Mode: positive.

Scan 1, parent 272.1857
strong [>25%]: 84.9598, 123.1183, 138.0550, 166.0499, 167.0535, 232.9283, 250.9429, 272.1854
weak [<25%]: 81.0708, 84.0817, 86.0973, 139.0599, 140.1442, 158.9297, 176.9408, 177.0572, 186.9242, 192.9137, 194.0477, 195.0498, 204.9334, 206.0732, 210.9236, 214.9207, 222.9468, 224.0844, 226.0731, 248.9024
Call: Best ion formula, uncertain: C14H26NO4+. Much of the strong signal is not assigned to this ion. Retention 1.9 min.

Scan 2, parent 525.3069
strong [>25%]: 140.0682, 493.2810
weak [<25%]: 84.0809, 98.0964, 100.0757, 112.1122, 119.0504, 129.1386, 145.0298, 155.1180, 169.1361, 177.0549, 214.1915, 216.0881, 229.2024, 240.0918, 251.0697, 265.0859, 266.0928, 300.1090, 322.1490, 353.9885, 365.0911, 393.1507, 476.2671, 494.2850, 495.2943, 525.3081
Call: Composition C29H41N4O5+; not identified further. This scan alone may not settle the call. Retention 1.9 min.

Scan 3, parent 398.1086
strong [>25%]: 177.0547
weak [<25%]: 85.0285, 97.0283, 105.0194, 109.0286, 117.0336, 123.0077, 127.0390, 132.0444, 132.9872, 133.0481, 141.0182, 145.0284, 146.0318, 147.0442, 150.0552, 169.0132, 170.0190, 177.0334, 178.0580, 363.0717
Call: C17H20NO10+; most likely C17H19NO10 as [M+H]+. No structure assigned. Likely class: Organooxygen compounds. This scan alone may not settle the call. Retention 1.9 min.
Annotated peaks: m/z 132.0444 C8H6NO+; m/z 145.0284 C9H5O2+; m/z 169.0132 C7H5O5+; m/z 177.0547 C10H9O3+
Chance of each structure for C17H19NO10 [M+H]+: O=C(O)CC(=O)OCC1OC(OC2C(O)=Nc3ccccc32)C(O)C(O)C1O (in silico) (16%); other (84%)

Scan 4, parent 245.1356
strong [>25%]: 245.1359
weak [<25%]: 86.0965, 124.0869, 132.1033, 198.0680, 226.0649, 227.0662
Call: Small ions: 86.0965 C5H12N+. Retention 2.0 min.

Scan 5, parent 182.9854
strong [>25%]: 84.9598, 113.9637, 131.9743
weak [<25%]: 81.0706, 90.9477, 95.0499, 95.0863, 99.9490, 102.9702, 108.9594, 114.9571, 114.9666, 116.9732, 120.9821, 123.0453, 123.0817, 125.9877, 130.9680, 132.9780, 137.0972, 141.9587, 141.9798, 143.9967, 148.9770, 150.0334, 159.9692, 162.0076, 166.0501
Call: Reads as inorganic or metal-containing ion. Retention 1.9 min.

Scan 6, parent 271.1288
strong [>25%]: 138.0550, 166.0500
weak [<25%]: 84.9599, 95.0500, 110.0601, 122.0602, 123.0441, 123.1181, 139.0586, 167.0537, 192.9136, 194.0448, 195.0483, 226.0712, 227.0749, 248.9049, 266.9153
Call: Best ion formula, uncertain: C12H19N2O5+. Retention 1.9 min.
Annotated peaks: m/z 110.0601 C6H8NO+; m/z 138.0550 C7H8NO2+; m/z 166.0500 C8H8NO3+; m/z 194.0448 C9H8NO4+ (C3H11NO lost); m/z 226.0712 C10H12NO5+ (C2H7N lost)
Chance of each structure for C12H15NO5 [M+NH4]+: CCOC1Oc2cc(OC)ccc2N(OC)C1=O (in silico) (11%); other (89%)

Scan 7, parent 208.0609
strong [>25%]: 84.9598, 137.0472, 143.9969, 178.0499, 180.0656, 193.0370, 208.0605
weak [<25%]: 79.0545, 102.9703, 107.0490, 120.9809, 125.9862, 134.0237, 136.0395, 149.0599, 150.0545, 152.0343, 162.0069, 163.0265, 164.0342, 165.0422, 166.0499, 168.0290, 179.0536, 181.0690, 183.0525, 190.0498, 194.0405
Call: Reads as calcium adduct ion (CaC4H14N3O4+). Retention 1.9 min.

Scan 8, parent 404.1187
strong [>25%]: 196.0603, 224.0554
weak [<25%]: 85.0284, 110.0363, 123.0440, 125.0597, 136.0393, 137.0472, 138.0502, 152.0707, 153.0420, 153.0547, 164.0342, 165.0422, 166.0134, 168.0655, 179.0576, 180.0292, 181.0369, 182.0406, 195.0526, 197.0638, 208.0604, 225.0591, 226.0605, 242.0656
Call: [M+H]+ of C16H21NO11; a weak lead is COc1ccc2c(c1OC)OC(OC1OC(CO)C(O)C(O)C1O)C(=O)N2O or something close to it. Likely class: Organooxygen compounds. Retention 2.0 min.
Annotated peaks: m/z 137.0472 C7H7NO2+•; m/z 153.0547 C8H9O3+; m/z 181.0369 C8H7NO4+•; m/z 196.0603 C9H10NO4+; m/z 224.0554 C10H10NO5+; m/z 242.0656 C10H12NO6+
Chance of each structure for C16H21NO11 [M+H]+: COc1ccc2c(c1OC)OC(OC1OC(CO)C(O)C(O)C1O)C(=O)N2O (58%); COc1cc2c(cc1OC)N(O)C(=O)C(OC1OC(CO)C(O)C(O)C1O)O2 (in silico) (3%); other (39%)

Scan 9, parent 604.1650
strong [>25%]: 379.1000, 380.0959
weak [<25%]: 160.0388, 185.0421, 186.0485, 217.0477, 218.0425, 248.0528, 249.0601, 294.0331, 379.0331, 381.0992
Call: C26H31NNaO14+; most likely C26H31NO14 as [M+Na]+. No structure assigned. Retention 1.9 min.
Annotated peaks: m/z 185.0421 C6H10NaO5+; m/z 218.0425 C9H9NNaO4+; m/z 248.0528 C10H11NNaO5+; m/z 379.1000 C16H20NaO9+

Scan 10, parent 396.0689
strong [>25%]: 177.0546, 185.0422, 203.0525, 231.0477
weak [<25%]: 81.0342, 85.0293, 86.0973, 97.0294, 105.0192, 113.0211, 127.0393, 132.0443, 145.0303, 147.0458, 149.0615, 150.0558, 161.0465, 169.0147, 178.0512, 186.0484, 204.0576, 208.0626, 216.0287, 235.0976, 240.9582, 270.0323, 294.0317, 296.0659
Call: Best ion formula, uncertain: C15H19KNO9+. This ion alone may not settle the call. Retention 1.9 min.

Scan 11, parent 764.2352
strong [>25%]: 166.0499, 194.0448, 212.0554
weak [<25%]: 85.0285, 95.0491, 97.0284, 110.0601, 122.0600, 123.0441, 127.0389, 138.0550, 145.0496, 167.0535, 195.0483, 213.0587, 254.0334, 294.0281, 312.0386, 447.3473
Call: Best ion formula, uncertain: C30H42N3O20+. This ion alone may not settle the call. Retention 2.0 min.
Annotated peaks: m/z 85.0285 C4H5O2+; m/z 138.0550 C7H8NO2+; m/z 166.0499 C8H8NO3+; m/z 194.0448 C9H8NO4+; m/z 212.0554 C9H10NO5+

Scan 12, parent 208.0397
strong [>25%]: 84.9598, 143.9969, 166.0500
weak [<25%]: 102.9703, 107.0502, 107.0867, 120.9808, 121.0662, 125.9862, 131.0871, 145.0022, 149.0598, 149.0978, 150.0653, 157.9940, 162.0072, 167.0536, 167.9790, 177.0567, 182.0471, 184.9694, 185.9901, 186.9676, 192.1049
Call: Reads as calcium adduct ion (CaC7H10N3O2+). This scan alone may not settle the call. Retention 1.9 min.

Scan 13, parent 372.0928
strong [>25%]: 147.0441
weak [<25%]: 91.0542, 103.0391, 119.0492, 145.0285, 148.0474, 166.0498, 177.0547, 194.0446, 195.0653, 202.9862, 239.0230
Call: Best ion formula, uncertain: C15H18NO10+. Retention 1.9 min.
Annotated peaks: m/z 119.0492 C8H7O+; m/z 147.0441 C9H7O2+; m/z 177.0547 C10H9O3+; m/z 195.0653 C10H11O4+

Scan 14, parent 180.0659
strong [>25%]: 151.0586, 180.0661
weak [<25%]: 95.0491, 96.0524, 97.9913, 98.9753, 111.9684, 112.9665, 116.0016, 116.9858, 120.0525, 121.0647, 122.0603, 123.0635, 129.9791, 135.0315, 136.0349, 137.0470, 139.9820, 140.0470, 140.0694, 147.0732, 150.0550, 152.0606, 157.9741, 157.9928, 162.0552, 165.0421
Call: Composition C9H10NO3+; not identified further. Possibly formed in the source. Retention 1.9 min.

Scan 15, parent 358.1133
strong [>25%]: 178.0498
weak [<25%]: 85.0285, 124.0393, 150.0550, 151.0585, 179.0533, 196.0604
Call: [M+H]+ of C15H19NO9; probably HMBOA + O-Hex, COc1ccc2c(c1)OC(OC1OC(CO)C(O)C(O)C1O)C(=O)N2 or a near isomer. Retention 2.0 min.
Annotated peaks: m/z 150.0550 C8H8NO2+; m/z 178.0498 C9H8NO3+; m/z 196.0604 C9H10NO4+
Chance of each structure for C15H19NO9 [M+H]+: HMBOA + O-Hex, COc1ccc2c(c1)OC(OC1OC(CO)C(O)C(O)C1O)C(=O)N2 (75%); COc1ccc2c(c1)OC(C1OC(CO)C(O)C(O)C1O)C(=O)N2O (3%); other (22%)

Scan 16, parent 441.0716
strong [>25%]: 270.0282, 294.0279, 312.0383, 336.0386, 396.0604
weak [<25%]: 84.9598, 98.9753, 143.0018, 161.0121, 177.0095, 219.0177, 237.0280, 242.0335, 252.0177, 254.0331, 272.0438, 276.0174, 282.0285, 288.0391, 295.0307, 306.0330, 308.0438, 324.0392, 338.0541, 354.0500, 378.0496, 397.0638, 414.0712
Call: Reads as metal adduct ion. Retention 1.9 min.

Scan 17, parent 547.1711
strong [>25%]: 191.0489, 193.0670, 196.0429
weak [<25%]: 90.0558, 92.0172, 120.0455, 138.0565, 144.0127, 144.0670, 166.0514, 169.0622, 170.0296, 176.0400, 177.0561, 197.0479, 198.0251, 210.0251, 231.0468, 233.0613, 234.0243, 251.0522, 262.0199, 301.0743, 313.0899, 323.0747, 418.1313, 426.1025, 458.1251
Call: Best ion formula, uncertain: C21H31N4O11S+. Retention 1.9 min.
Annotated peaks: m/z 90.0558 C3H8NO2+; m/z 92.0172 C2H6NOS+; m/z 170.0296 C3H8NO7+; m/z 193.0670 C9H11N3S+•; m/z 196.0429 C9H10NO2S+; m/z 198.0251 C4H8NO8+; m/z 210.0251 C5H8NO8+; m/z 233.0613 C4H13N2O9+; m/z 234.0243 C7H8NO8+; m/z 262.0199 C8H8NO9+; m/z 301.0743 C13H17O6S+; m/z 313.0899 C18H17O3S+; m/z 426.1025 C18H20NO11+; m/z 458.1251 C18H24N3O9S+ (C3H7NO2 lost)

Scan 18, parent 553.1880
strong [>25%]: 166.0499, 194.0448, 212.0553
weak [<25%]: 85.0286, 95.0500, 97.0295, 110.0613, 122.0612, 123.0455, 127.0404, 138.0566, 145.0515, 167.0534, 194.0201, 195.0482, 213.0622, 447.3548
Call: [M+NH4]+ of C21H29NO15; a weak lead is DIBOA dihexose, COc1ccc2c(c1)OC(OC1OC(CO)C(O)C(OC3OC(CO)C(O)C(O)C3O)C1O)C(=O)N2O or something close to it. Likely class: Benzoxazines. Retention 1.8 min.
Annotated peaks: m/z 85.0286 C4H5O2+; m/z 166.0499 C8H8NO3+; m/z 194.0448 C9H8NO4+; m/z 212.0553 C9H10NO5+
Chance of each structure for C21H29NO15 [M+NH4]+: DIBOA dihexose, COc1ccc2c(c1)OC(OC1OC(CO)C(O)C(OC3OC(CO)C(O)C(O)C3O)C1O)C(=O)N2O (26%); COc1ccc2c(c1)OC(OC1OC(CO)C(O)C(O)C1O)C(=O)N2OC1OC(CO)C(O)C(O)C1O (13%); COc1ccc2c(c1)OC(OC1OC(COC3OC(CO)C(O)C(O)C3O)C(O)C(O)C1O)C(=O)N2O (in silico) (5%); COc1ccc2c(c1)OC(OC1OC(CO)C(OC3OC(CO)C(O)C(O)C3O)C(O)C1O)C(=O)N2O (in silico) (3%); DIMBOA + O-Hex-Hex, COc1ccc2c(c1)OC(OC1OC(CO)C(O)C(O)C1OC1OC(CO)C(O)C(O)C1O)C(=O)N2O (in silico) (3%); other (50%)

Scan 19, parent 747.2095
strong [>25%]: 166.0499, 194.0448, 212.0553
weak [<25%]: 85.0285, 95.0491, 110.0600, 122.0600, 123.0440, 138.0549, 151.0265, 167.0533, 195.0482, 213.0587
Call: Best ion formula, uncertain: C30H39N2O20+. Likely class: Organooxygen compounds. Retention 2.0 min.
Annotated peaks: m/z 110.0600 C6H8NO+; m/z 138.0549 C7H8NO2+; m/z 166.0499 C8H8NO3+; m/z 194.0448 C9H8NO4+; m/z 212.0553 C9H10NO5+
Chance of each structure for C15H19NO10 [2M+H]+: DIMBOA + O-Hex, COc1ccc2c(c1)OC(OC1OC(CO)C(O)C(O)C1O)C(=O)N2O (30%); other (70%)

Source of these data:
Species: Zea mays
Instrument: Q-Exactive
Preparation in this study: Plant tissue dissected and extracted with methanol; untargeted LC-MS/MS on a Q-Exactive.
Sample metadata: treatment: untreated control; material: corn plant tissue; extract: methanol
Project: Corn-Bacillus Interaction V
Tags: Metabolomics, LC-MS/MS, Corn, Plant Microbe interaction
